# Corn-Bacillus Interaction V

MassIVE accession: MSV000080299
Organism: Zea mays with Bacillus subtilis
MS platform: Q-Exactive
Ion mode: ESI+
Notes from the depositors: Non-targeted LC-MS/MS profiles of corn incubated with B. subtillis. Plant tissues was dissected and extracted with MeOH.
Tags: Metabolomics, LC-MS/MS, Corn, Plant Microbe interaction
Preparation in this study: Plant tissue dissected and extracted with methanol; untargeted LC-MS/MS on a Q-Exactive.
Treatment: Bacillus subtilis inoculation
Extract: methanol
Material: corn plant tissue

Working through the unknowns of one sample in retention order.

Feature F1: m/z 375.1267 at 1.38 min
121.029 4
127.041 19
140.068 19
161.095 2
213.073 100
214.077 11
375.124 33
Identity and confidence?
C14H24NaO10+; most likely C14H24O10 as [M+Na]+. No structure assigned. This scan alone may not settle the call.
Assigned peaks: 213.073: C8H14NaO5+; 375.124: C14H24NaO10+ (precursor)

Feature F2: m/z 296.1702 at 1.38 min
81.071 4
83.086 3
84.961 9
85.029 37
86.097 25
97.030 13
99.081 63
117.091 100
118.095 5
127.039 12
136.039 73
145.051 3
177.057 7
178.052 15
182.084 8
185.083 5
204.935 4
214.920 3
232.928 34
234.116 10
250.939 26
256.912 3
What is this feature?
Ion formula probably C12H26NO7+.
Assigned peaks: 85.029: C4H5O2+; 99.081: C6H11O+; 117.091: C6H13O2+; 127.039: C6H7O3+

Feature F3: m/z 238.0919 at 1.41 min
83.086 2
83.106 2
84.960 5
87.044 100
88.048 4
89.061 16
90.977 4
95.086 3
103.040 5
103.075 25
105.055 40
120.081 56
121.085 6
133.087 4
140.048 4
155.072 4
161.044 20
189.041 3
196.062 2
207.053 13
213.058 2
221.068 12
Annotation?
C8H16NO7+; most likely C8H12O7 as [M+NH4]+. No structure assigned.
Assigned peaks: 87.044: C4H7O2+; 89.061: C4H9O2+; 103.040: C4H7O3+; 103.075: C5H11O2+; 105.055: C4H9O3+; 161.044: C6H9O5+ (loss of C2H7NO2)

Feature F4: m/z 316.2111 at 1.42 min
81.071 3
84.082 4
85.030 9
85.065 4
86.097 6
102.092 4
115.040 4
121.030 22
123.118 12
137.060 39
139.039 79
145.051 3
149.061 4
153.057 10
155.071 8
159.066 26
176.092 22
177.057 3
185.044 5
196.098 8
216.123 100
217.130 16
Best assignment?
Fragments with one fitting formula: 155.071 C8H11O3+, 86.097 C5H12N+.

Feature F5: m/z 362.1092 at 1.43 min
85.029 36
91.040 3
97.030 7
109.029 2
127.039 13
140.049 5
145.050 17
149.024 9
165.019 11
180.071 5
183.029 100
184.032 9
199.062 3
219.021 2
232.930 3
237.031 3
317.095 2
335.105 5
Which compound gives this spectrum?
C14H20NO10+; most likely C14H16O10 as [M+NH4]+. No structure assigned.
Assigned peaks: 85.029: C4H5O2+; 127.039: C6H7O3+; 145.050: C6H9O4+; 149.024: C8H5O3+; 165.019: C8H5O4+; 183.029: C8H7O5+
Structure candidates for C14H16O10 [M+NH4]+, most likely first: O=C(O)c1cc(OC2OC(CO)C(O)C(O)C2O)cc(C(=O)O)c1, p=30%; something else, p=70%

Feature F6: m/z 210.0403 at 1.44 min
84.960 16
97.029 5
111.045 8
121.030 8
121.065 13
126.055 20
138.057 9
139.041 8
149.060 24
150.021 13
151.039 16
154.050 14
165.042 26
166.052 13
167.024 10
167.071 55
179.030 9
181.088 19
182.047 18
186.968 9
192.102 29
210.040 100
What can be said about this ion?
The ion is C9H8NO5+. This scan alone may not settle the call.

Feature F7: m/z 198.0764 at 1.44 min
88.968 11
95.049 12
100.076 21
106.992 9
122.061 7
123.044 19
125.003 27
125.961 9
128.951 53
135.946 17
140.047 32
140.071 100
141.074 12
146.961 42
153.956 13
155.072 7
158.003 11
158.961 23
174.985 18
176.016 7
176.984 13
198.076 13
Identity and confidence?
Ion formula probably C9H12NO4+. This scan alone may not settle the call. Much of the strong signal is not assigned to this ion.

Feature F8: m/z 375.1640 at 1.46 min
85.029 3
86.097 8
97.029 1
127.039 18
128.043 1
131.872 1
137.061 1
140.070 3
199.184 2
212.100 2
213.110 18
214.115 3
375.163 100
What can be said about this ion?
Losses from the precursor: C6H10O5 to 213.110. Fragments with one fitting formula: 127.039 C6H7O3+, 86.097 C5H12N+, 85.029 C4H5O2+. Commonly read as 86.097 (leucine or isoleucine immonium), though other structures fit.

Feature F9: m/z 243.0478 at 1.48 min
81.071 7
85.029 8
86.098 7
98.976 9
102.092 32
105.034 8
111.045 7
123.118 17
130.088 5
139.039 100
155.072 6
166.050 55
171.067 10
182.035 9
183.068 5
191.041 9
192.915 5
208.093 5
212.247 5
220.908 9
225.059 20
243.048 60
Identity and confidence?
Ion formula probably C8H12NaO7+. Another ion of the same compound would help confirm this.

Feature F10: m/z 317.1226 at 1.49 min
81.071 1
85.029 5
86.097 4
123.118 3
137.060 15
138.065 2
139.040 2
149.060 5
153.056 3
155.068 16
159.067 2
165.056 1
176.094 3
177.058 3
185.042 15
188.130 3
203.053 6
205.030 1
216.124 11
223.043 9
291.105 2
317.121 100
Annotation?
Losses from the precursor: C6H12O6 to 137.060. Fragments with one fitting formula: 159.067 C8H7N4+, 81.071 C6H9+.

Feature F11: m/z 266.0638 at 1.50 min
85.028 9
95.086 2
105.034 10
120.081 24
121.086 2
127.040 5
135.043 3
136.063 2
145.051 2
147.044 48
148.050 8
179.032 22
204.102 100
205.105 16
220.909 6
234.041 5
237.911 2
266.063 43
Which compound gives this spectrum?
Fragments with one fitting formula: 85.028 C4H5O2+.

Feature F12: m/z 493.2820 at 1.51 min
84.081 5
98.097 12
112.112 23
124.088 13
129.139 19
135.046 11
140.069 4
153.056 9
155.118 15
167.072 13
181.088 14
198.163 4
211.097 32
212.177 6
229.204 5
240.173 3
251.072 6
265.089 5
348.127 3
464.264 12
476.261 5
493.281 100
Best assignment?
Tentatively O=C1C2c3cc(ccc3OC2c2ccc(O)cc2)C2CC(O)=NCCCN1CCCCNCCCN2 or a related isomer (C28H36N4O4, [M+H]+). This scan alone may not settle the call.
Assigned peaks: 84.081: C5H10N+; 98.097: C6H12N+; 112.112: C7H14N+; 129.139: C7H17N2+; 140.069: C5H8N4O+•; 155.118: C8H15N2O+; 167.072: C12H9N+•; 181.088: C13H11N+•; 211.097: C11H15O4+; 265.089: C20H11N+•; 493.281: C28H37N4O4+ (precursor)
Structure candidates for C28H36N4O4 [M+H]+, most likely first: O=C1C2c3cc(ccc3OC2c2ccc(O)cc2)C2CC(O)=NCCCN1CCCCNCCCN2, p=34%; O=C1CC2NCCCNCCCCN(CCCN1)C(=O)C1c3c(cccc32)OC1c1ccc(O)cc1, p=10%; O=C1CC2NCCCNCCCCN(CCCN1)C(=O)C=Cc1ccc(O)c(c1)Oc1ccc2cc1, p=5%; something else, p=51%

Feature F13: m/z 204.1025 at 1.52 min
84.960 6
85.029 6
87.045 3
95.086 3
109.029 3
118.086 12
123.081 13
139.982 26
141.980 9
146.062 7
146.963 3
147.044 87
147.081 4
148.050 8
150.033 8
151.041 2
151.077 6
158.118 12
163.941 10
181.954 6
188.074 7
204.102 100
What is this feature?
Ion formula probably C12H14NO2+. This scan alone may not settle the call.
Assigned peaks: 85.029: C4H5O2+; 123.081: C8H11O+ (loss of C4H3NO); 147.044: C9H7O2+ (loss of C3H7N); 147.081: C10H11O+ (loss of C2H3NO); 204.102: C12H14NO2+ (precursor)

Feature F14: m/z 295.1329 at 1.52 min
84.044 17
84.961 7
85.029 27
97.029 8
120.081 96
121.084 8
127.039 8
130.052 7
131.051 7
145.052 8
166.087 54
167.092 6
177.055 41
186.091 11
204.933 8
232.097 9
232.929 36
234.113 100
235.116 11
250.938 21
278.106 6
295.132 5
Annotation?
Fragments with one fitting formula: 120.081 C8H10N+, 97.029 C5H5O2+, 85.029 C4H5O2+, 84.044 C4H6NO+. Commonly read as 120.081 (phenylalanine immonium), 84.044 (glutamate or glutamine fragment), though other structures fit.

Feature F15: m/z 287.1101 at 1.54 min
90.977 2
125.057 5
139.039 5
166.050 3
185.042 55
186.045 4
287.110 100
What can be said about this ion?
C11H20NaO7+; most likely C11H20O7 as [M+Na]+. No structure assigned.
Assigned peaks: 125.057: C5H10NaO2+; 139.039: C7H7O3+; 185.042: C6H10NaO5+; 287.110: C11H20NaO7+ (precursor)
Structure candidates for C11H20O7 [M+Na]+, most likely first: CC(C)CC(=O)OC1OC(CO)C(O)C(O)C1O, p=15%; CCC(C)C(=O)OC1OC(CO)C(O)C(O)C1O (in silico), p=6%; something else, p=79%

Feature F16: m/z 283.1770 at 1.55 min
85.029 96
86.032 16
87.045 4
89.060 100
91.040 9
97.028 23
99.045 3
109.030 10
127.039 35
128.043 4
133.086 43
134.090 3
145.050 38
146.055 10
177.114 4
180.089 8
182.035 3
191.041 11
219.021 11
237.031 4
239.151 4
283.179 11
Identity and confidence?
Candidate ion formulas, none certain: C13H23N4O3+ 0.26. Fragments with one fitting formula: 133.086 C6H13O3+, 91.040 C3H7O3+, 89.060 C4H9O2+. Commonly read as 133.086 (polyethylene glycol unit), 89.060 (polyethylene glycol unit), though other structures fit.

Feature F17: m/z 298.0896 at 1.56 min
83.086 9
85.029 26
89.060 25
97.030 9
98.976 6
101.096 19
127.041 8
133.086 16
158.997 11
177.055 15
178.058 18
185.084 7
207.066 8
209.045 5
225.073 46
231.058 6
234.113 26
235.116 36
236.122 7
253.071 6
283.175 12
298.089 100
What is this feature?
Fragments with one fitting formula: 101.096 C6H13O+, 89.060 C4H9O2+, 85.029 C4H5O2+, 83.086 C6H11+. Commonly read as 89.060 (polyethylene glycol unit), though other structures fit.

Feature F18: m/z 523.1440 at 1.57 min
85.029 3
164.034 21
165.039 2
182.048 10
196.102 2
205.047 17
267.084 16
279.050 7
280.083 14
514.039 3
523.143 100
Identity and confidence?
Ion formula probably C22H28NaO13+. This scan alone may not settle the call.

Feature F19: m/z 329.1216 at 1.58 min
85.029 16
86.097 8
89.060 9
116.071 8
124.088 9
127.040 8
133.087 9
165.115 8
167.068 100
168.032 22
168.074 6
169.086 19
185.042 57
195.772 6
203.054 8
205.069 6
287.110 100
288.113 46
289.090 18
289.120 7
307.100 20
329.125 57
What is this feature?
Losses from the precursor: C2H2O to 287.110, C6H10O5 to 167.068. Fragments with one fitting formula: 89.060 C4H9O2+, 86.097 C5H12N+, 85.029 C4H5O2+.

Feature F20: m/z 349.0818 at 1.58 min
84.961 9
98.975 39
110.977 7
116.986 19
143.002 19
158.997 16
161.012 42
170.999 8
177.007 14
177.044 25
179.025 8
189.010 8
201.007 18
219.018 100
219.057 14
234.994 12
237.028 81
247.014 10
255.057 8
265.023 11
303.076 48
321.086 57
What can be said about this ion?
Likely metal adduct ion.

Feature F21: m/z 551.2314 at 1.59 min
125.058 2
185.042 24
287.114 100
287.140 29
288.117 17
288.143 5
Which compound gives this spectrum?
Ion formula probably C22H40NaO14+.
Assigned peaks: 185.042: C6H10NaO5+; 287.114: C13H19O7+

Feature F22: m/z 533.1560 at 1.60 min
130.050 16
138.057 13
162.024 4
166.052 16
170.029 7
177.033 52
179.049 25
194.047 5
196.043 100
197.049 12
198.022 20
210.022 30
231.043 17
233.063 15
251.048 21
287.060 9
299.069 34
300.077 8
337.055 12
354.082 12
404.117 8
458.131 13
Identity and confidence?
C20H29N4O11S+; most likely C20H28N4O11S as [M+H]+. No structure assigned.
Assigned peaks: 130.050: C5H8NO3+; 196.043: C9H10NO2S+; 198.022: C8H8NO3S+; 210.022: C9H8NO3S+; 233.063: C13H13O2S+; 299.069: C12H15N2O5S+; 458.131: C14H26N4O11S+•
